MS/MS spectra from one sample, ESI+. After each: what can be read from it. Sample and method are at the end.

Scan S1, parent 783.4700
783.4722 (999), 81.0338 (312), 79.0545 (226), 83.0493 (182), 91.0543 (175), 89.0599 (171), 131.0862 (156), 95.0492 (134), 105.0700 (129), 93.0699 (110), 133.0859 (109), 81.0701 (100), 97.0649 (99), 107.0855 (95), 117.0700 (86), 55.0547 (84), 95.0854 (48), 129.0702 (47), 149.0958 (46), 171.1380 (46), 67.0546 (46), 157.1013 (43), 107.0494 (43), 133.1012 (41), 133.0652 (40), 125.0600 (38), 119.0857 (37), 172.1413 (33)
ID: Tentatively CCCCCCCC(=O)OCCOCCOCCOCCOCCOCCOCCOCCOCCOCCOCCOCCOCCOCCO (C36H72O16, [M+Na]+). Another ion of the same compound would help confirm this. Retention 319 s.
Peak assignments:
783.4722 C36H72NaO16+ (precursor)
171.1380 C10H19O2+
157.1013 C12H13+
149.0958 C10H13O+
133.0652 C9H9O+
129.0702 C10H9+
125.0600 C7H9O2+
119.0857 C9H11+
117.0700 C9H9+
107.0855 C8H11+
107.0494 C7H7O+
105.0700 C8H9+
97.0649 C6H9O+
95.0854 C7H11+
95.0492 C6H7O+
93.0699 C7H9+
91.0543 C7H7+
89.0599 C4H9O2+
83.0493 C5H7O+
81.0701 C6H9+
81.0338 C5H5O+
79.0545 C6H7+
67.0546 C5H7+
55.0547 C4H7+

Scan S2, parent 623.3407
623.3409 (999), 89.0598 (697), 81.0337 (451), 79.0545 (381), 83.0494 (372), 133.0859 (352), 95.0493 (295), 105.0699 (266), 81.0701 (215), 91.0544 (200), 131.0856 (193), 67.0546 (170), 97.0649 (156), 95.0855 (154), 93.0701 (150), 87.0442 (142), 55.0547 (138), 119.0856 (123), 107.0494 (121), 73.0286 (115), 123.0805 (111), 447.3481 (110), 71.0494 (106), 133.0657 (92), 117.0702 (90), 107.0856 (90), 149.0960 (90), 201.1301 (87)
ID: Formula candidates: C33H51O11+ (100% of fragment height). Top candidate: [M+H]+ of C33H50O11. Assuming C33H51O11+: assigned ions: 447.3481 C28H47O4+, 149.0960 C10H13O+, 133.0657 C9H9O+, 123.0805 C8H11O+, 119.0856 C9H11+, 117.0702 C9H9+, 107.0856 C8H11+, 107.0494 C7H7O+, 105.0699 C8H9+, 97.0649 C6H9O+, 95.0855 C7H11+, 95.0493 C6H7O+, 93.0701 C7H9+, 91.0544 C7H7+, 89.0598 C4H9O2+, 87.0442 C4H7O2+, 83.0494 C5H7O+, 81.0701 C6H9+, 81.0337 C5H5O+, 79.0545 C6H7+, 73.0286 C3H5O2+, 71.0494 C4H7O+, 67.0546 C5H7+, 55.0547 C4H7+. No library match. Retention 317 s.

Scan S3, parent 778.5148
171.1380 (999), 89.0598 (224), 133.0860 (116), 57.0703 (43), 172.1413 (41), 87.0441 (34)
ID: [M+NH4]+ of C36H72O16, probably CCCCCCCC(=O)OCCOCCOCCOCCOCCOCCOCCOCCOCCOCCOCCOCCOCCOCCO. Likely class: Fatty Acyls. Retention 319 s.
Chance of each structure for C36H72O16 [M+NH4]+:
72% CCCCCCCC(=O)OCCOCCOCCOCCOCCOCCOCCOCCOCCOCCOCCOCCOCCOCCO
4% CCCCC(CC)C(=O)OCCOCCOCCOCCOCCOCCOCCOCCOCCOCCOCCOCCOCCOCCO
24% other
Peak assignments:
171.1380 C10H19O2+
89.0598 C4H9O2+
57.0703 C4H9+

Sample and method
Source: Homo sapiens
Instrument: Q Exactive
Material: feces
Method: C18 RP-UHPLC Q Exactive positive
Extract: 90% methanol
Swab type: S1
Study: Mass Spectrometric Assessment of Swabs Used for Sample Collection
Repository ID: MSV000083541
